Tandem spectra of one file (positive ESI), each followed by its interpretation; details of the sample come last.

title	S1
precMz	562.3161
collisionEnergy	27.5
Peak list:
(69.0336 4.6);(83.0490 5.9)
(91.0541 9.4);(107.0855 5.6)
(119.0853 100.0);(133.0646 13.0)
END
Ranked ion formulas (unconfirmed): C34H44NO6+, score 0.78. Assuming C34H44NO6+: fragment formulas: 133.0646 C9H9O+, 119.0853 C9H11+, 107.0855 C8H11+, 91.0541 C7H7+, 83.0490 C5H7O+, 69.0336 C4H5O+.

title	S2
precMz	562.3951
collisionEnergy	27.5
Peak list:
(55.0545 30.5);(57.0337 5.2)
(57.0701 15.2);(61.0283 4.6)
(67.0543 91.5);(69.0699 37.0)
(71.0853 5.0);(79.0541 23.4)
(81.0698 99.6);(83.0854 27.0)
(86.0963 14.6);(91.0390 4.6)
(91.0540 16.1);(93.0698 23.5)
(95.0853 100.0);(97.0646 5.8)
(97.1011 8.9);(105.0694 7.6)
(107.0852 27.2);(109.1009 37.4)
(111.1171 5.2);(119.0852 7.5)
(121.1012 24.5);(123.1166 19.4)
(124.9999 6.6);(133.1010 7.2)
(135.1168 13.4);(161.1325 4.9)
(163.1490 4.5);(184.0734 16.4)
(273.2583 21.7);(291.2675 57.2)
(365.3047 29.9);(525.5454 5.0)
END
Ranked ion formulas (unconfirmed): C29H56NO9+, score 0.81. Assuming C29H56NO9+: assigned ions: 365.3047 C23H41O3+, 291.2675 C20H35O+, 273.2583 C20H33+, 161.1325 C12H17+, 135.1168 C10H15+, 133.1010 C10H13+, 123.1166 C9H15+, 121.1012 C9H13+, 119.0852 C9H11+, 111.1171 C8H15+, 109.1009 C8H13+, 107.0852 C8H11+, 105.0694 C8H9+, 97.1011 C7H13+, 97.0646 C6H9O+, 95.0853 C7H11+, 93.0698 C7H9+, 91.0540 C7H7+, 91.0390 C3H7O3+, 83.0854 C6H11+, 81.0698 C6H9+, 79.0541 C6H7+, 71.0853 C5H11+, 69.0699 C5H9+, 67.0543 C5H7+, 61.0283 C2H5O2+, 57.0701 C4H9+, 57.0337 C3H5O+, 55.0545 C4H7+.

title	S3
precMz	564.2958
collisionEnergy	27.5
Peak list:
(105.0697 10.3) C8H9+;(107.0853 7.2) C8H11+
(119.0855 25.3) C9H11+;(123.0801 6.2) C8H11O+
(133.0646 100.0) C9H9O+;(279.1213 6.8) C15H19O5+
(413.1933 4.4)
END
Tentative composition C33H42NO7+. (p = 0.52).

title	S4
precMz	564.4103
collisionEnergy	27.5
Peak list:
(55.0545 90.5) C4H7+;(57.0336 7.0) C3H5O+
(57.0701 52.4) C4H9+;(61.0285 7.3) C2H5O2+
(67.0542 79.8) C5H7+;(69.0698 100.0) C5H9+
(71.0853 32.5) C5H11+;(79.0539 44.6) C6H7+
(81.0698 86.4) C6H9+;(83.0854 67.3) C6H11+
(85.0280 9.0) C4H5O2+;(88.0391 10.0)
(91.0540 7.9) C7H7+;(93.0695 39.2) C7H9+
(95.0853 75.3) C7H11+;(97.0645 7.4) C6H9O+
(97.1009 44.4) C7H13+;(98.9819 6.0)
(107.0850 26.3) C8H11+;(109.1011 36.0) C8H13+
(111.1166 14.5) C8H15+;(121.1010 56.3) C9H13+
(123.1167 10.5) C9H15+;(135.1166 26.2) C10H15+
(149.1323 10.4) C11H17+;(275.2723 32.2) C20H35+
(293.2840 63.5) C20H37O+;(363.6731 7.3)
(367.3210 84.7) C23H43O3+ loss of C6H15NO6;(385.3295 40.9) C23H45O4+ loss of C6H13NO5
END
Tentative composition C29H58NO9+. (p = 0.57).

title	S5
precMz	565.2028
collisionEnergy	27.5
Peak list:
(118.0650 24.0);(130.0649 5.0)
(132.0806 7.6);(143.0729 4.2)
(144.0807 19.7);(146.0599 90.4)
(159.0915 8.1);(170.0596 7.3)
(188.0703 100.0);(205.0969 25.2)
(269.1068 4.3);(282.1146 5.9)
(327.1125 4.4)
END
Small ions: 159.0915 C10H11N2+, 144.0807 C10H10N+, 132.0806 C9H10N+, 118.0650 C8H8N+.

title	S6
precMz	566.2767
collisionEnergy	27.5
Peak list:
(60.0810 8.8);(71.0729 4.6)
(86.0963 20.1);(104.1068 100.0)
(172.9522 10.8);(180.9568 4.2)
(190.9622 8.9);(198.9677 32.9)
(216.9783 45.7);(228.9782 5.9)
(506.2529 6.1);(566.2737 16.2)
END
Small ions: 104.1068 C5H14NO+, 86.0963 C5H12N+, 60.0810 C3H10N+. Often a marker: 104.1068 (choline), 86.0963 (leucine or isoleucine immonium); isomers are possible.

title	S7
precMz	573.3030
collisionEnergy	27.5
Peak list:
(55.0545 6.3) C4H7+;(57.0338 11.1) C3H5O+
(57.0701 46.3) C4H9+;(67.0544 9.3) C5H7+
(69.0698 8.8) C5H9+;(71.0855 31.9) C5H11+
(81.0334 5.6) C5H5O+;(81.0698 12.7) C6H9+
(83.0854 5.5) C6H11+;(85.1011 14.1) C6H13+
(95.0853 16.8) C7H11+;(97.1008 5.5) C7H13+
(98.9840 47.8) H4O4P+;(109.0285 5.7) C6H5O2+
(109.1011 9.1) C8H13+;(155.0101 21.0) C3H8O5P+
(313.2732 100.0) C19H37O3+;(314.2758 4.5)
(393.2397 4.1) C19H38O6P+ loss of C6H12O6
END
Probably LPI 16:0, C25H49O12P, as [M+H]+. (p = 0.79).

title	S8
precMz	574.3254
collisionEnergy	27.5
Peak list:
(55.0545 12.6) C4H7+;(57.0336 7.1) C3H5O+
(57.0701 79.4) C4H9+;(67.0543 19.4) C5H7+
(69.0698 13.1) C5H9+;(71.0855 53.9) C5H11+
(72.0805 4.2);(81.0698 29.1) C6H9+
(83.0854 25.2) C6H11+;(85.1010 30.9) C6H13+
(95.0854 41.8) C7H11+;(97.1009 7.6) C7H13+
(109.1011 16.0) C8H13+;(239.2363 26.8) C16H31O+
(313.2732 100.0) C19H37O3+;(331.2840 18.9) C19H39O4+
END
Tentatively the lipid SQMG 16:0 (C25H48O11S, [M+NH4]+). (p = 0.68).

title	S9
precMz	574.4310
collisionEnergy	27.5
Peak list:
(55.0180 33.7) C3H3O+;(55.0546 15.0) C4H7+
(57.0337 40.9) C3H5O+;(57.0701 65.6) C4H9+
(67.0543 100.0) C5H7+;(69.0698 40.6) C5H9+
(71.0854 41.7) C5H11+;(79.0541 77.8) C6H7+
(81.0697 91.1) C6H9+;(83.0490 51.4) C5H7O+
(91.0541 34.9) C7H7+;(93.0700 62.0) C7H9+
(95.0490 44.5) C6H7O+;(95.0855 53.3) C7H11+
(97.0645 19.3) C6H9O+;(105.0697 17.5) C8H9+
(107.0491 57.8) C7H7O+;(107.0853 51.9) C8H11+
(109.1011 19.3) C8H13+;(111.0439 58.8) C6H7O2+
(117.0702 17.5) C9H9+;(119.0854 20.0) C9H11+
(121.1011 80.9) C9H13+;(135.1166 59.9) C10H15+
(145.1010 61.3) C11H13+;(153.1273 35.2) C10H17O+
(163.1112 59.8) C11H15O+;(173.0959 44.5) C12H13O+
(181.1221 41.8) C11H17O2+;(191.1067 47.9) C12H15O2+
(265.1435 62.0) C15H21O4+;(283.1531 84.8) C15H23O5+
(301.1638 76.5) C15H25O6+;(313.2737 87.9) C19H37O3+
(521.3812 34.5) C31H53O6+ loss of 2 H2O + NH3;(539.3906 49.0)
END
Tentative composition C31H60NO8+.

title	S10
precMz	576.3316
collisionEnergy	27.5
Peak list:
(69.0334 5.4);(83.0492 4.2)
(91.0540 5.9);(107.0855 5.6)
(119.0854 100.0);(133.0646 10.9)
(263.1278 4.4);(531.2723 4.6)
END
Ranked ion formulas (unconfirmed): C35H46NO6+, score 0.79. Assuming C35H46NO6+: main product ions: 531.2723 C33H39O6+, 263.1278 C15H19O4+, 133.0646 C9H9O+, 119.0854 C9H11+, 107.0855 C8H11+, 91.0540 C7H7+, 83.0492 C5H7O+, 69.0334 C4H5O+.

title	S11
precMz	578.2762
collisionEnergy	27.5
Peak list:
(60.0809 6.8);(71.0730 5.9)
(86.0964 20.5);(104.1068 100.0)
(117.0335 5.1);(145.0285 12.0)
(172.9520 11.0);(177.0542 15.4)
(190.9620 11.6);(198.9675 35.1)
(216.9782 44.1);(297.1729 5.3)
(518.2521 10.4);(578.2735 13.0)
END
Small ions: 104.1068 C5H14NO+, 86.0964 C5H12N+, 60.0809 C3H10N+. Often a marker: 104.1068 (choline), 86.0964 (leucine or isoleucine immonium); isomers are possible.

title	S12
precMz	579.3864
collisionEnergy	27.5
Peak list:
(57.0335 0.7) C3H5O+;(57.0702 4.5) C4H9+
(67.0541 0.7) C5H7+;(69.0699 1.3) C5H9+
(71.0854 2.6) C5H11+;(83.0855 0.7) C6H11+
(85.1008 0.8) C6H13+;(95.0852 1.2) C7H11+
(109.1009 0.8) C8H13+;(149.9900 0.7)
(267.1199 16.7) C12H20NaO5+;(313.2735 1.2) C19H37O3+
(323.1450 4.2) C15H24NaO6+;(359.1860 0.7)
(448.1807 0.8);(579.3851 100.0) C31H56NaO8+ (precursor)
END
Tentative composition C31H56NaO8+.

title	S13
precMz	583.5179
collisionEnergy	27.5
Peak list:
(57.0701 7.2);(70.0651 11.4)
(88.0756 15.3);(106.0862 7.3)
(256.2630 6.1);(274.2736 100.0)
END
Small ions: 106.0862 C4H12NO2+, 88.0756 C4H10NO+, 70.0651 C4H8N+, 57.0701 C4H9+. Ranked ion formulas (unconfirmed): C38H67N2O2+, score 0.45.

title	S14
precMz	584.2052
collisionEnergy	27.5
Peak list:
(70.0651 7.1) C4H8N+;(71.0603 18.8) C3H7N2+
(72.0443 4.9) C3H6NO+;(77.0054 20.9) C2H5OS+
(78.0371 11.9) C2H8NS+;(84.0442 16.5) C4H6NO+
(85.0396 18.4) C3H5N2O+;(92.0162 6.6) C2H6NOS+
(92.9825 12.5);(102.0371 6.8) C4H8NS+
(118.0319 63.0) C4H8NOS+;(130.0320 14.0) C5H8NOS+
(130.0497 18.2) C5H8NO3+;(131.0449 45.1) C4H7N2O3+
(131.0633 7.2) C5H11N2S+;(142.0863 13.9) C7H12NO2+
(147.0584 100.0) C5H11N2OS+;(149.0742 45.2) C5H13N2OS+
(153.0660 7.7) C7H9N2O2+;(155.0815 6.5) C7H11N2O2+
(159.0220 5.3);(177.0327 52.8)
(181.0469 6.1) C5H13N2OS2+;(181.0613 11.9) C8H9N2O3+
(185.0374 35.6);(199.0714 7.0) C8H11N2O4+
(209.0056 7.0);(231.0429 62.8)
(254.0638 5.5);(288.0653 7.5)
(325.0988 98.8);(436.1327 13.7)
(437.1504 13.6);(454.1425 36.1) C15H28N5O7S2+ loss of C6H10O3
(566.1912 13.9);(584.2053 7.7) C21H38N5O10S2+ (precursor)
END
C21H38N5O10S2+; most likely C21H37N5O10S2 as [M+H]+. No structure assigned. Class: Carboxylic acids and derivatives. (p = 0.88).
Candidates for C21H37N5O10S2 [M+H]+, with the chance of each: CC(C)(CO)C(O)C(=O)NCCC(=O)NCCSSCC(NC(=O)CCC(N)C(=O)O)C(=O)NCC(=O)O (in silico), p=20% | none of these, p=80%

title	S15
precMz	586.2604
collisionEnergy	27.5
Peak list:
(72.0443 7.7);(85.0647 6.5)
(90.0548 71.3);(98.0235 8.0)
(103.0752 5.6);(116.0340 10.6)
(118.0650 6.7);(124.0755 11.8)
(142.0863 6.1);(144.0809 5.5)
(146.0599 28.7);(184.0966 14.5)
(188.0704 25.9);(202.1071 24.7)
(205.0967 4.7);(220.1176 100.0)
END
Small ions: 144.0809 C10H10N+, 142.0863 C7H12NO2+, 124.0755 C7H10NO+, 118.0650 C8H8N+, 116.0340 C4H6NO3+, 103.0752 C5H11O2+, 98.0235 C4H4NO2+, 90.0548 C3H8NO2+, 85.0647 C5H9O+, 72.0443 C3H6NO+. Ranked ion formulas (unconfirmed): C26H40N3O12+, score 0.13.

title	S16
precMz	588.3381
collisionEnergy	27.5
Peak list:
(79.0540 7.9) C6H7+;(81.0697 21.2) C6H9+
(85.0283 5.9) C4H5O2+;(95.0489 33.7) C6H7O+
(109.0647 100.0) C7H9O+;(209.1898 4.1) C14H25O+
(305.2469 31.1) C20H33O2+;(347.2567 6.5) C22H35O3+
END
Tentative composition C29H50NO11+. (p = 0.55).

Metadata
Species named by the depositors: Triticum aestivum
Acquired on: Q Exactive
Title: Reference metabolome of Triticum aestivum, several tissues, redundant spectra removed
